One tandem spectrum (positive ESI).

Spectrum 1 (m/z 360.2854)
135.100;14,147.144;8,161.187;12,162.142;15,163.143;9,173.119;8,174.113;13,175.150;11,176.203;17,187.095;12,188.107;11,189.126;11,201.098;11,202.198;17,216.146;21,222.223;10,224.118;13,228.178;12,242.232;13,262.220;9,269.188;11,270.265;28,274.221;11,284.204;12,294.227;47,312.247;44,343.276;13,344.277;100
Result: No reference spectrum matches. No confident formula. Low-mass fragments fit 174.113 C8H16NO3+, 163.143 C7H19N2O2+. RT 31.4 min.

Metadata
Organism: Homo sapiens
Mass spectrometer: LTQ Orbitrap Velos
Run details: treatment: mock infection; extract: MPLEx chloroform/methanol, organic phase (lipids); time: 0 h; material: cultured lung cells, lipid extract; strain: Calu-3; method: lipidomics LC-MS/MS, positive mode, C18 column, LTQ Orbitrap Velos
Project: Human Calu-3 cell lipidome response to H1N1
